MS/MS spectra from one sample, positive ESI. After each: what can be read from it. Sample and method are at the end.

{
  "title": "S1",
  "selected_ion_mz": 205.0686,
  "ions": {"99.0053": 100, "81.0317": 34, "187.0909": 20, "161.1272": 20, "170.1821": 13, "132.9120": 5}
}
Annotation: Ion C6H14NaO6+, likely [M+Na]+ of C6H14O6; structure open. Another ion of the same compound would help confirm this. Retention time: 6.0 min.

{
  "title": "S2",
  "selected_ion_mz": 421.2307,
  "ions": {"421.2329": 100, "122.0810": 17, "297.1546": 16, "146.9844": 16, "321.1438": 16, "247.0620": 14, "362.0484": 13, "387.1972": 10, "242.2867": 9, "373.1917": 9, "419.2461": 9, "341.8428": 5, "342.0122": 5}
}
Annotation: Composition C18H39NaO7P+; not identified further. A better scan would help confirm this. Retention time: 6.2 min.

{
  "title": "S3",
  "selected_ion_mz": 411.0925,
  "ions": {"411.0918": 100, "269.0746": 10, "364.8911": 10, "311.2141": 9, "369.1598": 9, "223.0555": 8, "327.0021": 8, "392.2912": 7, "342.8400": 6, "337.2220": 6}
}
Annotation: Tentative composition C20H15F3N2NaO3+. Another ion of the same compound would help confirm this. Retention time: 6.4 min.

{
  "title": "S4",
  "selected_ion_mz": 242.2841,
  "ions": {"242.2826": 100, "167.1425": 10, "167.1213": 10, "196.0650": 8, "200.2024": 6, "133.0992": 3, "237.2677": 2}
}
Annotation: Tentative composition C16H36N+. Retention time: 6.4 min.

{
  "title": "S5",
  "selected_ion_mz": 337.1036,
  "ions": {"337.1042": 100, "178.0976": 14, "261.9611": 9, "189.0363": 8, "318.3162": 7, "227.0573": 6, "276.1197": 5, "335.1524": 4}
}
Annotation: Tentative composition C18H18NaO5+. Another ion of the same compound would help confirm this. Retention time: 6.4 min.

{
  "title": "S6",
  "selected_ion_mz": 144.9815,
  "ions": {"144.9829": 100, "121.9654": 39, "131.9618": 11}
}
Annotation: Tentative composition C5H2N2NaS+. A better scan would help confirm this. Retention time: 6.5 min.

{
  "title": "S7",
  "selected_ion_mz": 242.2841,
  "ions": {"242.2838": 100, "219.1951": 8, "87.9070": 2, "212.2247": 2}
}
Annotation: Composition C16H36N+; not identified further. Retention time: 6.8 min.

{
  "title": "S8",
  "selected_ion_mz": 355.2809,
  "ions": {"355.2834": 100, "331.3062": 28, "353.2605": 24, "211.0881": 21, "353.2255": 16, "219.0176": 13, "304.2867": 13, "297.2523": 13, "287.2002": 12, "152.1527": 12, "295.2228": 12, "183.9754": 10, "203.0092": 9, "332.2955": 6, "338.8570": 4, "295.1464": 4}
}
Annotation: Tentative composition C21H39O4+. A better scan would help confirm this. Retention time: 6.8 min.

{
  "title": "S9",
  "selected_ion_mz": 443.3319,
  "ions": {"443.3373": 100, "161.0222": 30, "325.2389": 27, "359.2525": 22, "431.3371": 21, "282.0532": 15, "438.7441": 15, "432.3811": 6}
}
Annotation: Composition C23H48NaO6+; not identified further. Another ion of the same compound would help confirm this. Retention time: 6.8 min.

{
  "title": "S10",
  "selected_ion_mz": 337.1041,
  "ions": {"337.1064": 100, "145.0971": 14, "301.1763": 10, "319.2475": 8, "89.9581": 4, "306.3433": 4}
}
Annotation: Tentative composition C18H18NaO5+. Another ion of the same compound would help confirm this. Retention time: 7.0 min.

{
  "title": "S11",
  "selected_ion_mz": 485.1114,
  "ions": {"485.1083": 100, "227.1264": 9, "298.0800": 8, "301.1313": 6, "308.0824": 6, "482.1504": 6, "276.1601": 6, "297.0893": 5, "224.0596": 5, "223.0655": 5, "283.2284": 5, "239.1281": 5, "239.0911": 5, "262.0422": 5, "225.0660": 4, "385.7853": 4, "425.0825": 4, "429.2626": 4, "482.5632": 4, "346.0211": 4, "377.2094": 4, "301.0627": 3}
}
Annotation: Tentative composition C23H21F3N2NaO3S+. Another ion of the same compound would help confirm this. Retention time: 7.1 min.

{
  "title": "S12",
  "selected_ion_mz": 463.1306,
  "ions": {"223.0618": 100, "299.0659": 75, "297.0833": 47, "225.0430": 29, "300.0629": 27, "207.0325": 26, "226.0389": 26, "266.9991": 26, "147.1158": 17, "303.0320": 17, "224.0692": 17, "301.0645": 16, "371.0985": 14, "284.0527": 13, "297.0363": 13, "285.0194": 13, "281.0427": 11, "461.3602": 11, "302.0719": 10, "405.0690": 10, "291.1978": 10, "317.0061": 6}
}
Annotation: Tentative composition C23H22F3N2O3S+. A better scan would help confirm this. Retention time: 7.1 min.

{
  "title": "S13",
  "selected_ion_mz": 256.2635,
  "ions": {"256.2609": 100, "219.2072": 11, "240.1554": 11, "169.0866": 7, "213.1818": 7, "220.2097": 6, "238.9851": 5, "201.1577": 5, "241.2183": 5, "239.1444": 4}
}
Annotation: Tentative composition C16H34NO+. Retention time: 7.1 min.

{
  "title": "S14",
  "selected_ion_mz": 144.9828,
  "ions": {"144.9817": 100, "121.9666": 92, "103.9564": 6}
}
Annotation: Tentative composition C5H2N2NaS+. A better scan would help confirm this. Retention time: 7.2 min.

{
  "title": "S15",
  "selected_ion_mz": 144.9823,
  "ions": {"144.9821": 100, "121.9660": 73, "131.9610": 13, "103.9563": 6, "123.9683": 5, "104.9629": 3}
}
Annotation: Tentative composition C5H2N2NaS+. A better scan would help confirm this. Retention time: 7.6 min.

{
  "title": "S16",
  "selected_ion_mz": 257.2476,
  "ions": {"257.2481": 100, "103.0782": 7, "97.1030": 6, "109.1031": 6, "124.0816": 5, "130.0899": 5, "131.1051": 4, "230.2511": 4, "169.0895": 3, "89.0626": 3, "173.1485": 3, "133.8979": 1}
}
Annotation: Ion C16H33O2+, likely [M+H]+ of C16H32O2; structure open. Retention time: 7.6 min.

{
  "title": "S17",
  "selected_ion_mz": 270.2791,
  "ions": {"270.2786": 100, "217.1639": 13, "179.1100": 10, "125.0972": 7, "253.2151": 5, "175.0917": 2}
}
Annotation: Tentative composition C17H36NO+. A better scan would help confirm this. Retention time: 7.7 min.

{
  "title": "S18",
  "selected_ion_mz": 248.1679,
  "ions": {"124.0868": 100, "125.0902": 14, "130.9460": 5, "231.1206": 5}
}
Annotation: Ion C12H19N6+, likely [M+H]+ of C12H18N6; structure open. What was isolated is the M+1 isotope of that ion. Retention time: 7.8 min.

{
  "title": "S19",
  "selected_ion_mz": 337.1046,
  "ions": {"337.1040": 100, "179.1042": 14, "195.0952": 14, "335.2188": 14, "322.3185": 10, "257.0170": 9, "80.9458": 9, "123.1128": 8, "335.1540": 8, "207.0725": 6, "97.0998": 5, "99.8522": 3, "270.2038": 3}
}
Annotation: Tentative composition C18H18NaO5+. A better scan would help confirm this. Retention time: 8.0 min.

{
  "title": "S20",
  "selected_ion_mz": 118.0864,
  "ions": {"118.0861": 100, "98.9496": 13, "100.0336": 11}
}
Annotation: Tentative composition C5H12NO2+. A better scan would help confirm this. Retention time: 8.1 min.

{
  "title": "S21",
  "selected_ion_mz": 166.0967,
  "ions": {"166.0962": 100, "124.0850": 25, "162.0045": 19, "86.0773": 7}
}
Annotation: Tentative composition C8H12N3O+. A better scan would help confirm this. Retention time: 8.3 min.

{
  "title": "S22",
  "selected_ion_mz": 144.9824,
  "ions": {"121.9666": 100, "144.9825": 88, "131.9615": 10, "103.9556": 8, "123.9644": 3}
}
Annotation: Likely inorganic or metal-containing ion. Retention time: 8.4 min.

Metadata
MS platform: maXis
Preparation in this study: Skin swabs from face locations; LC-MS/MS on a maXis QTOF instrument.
Run type: pooled QC
Data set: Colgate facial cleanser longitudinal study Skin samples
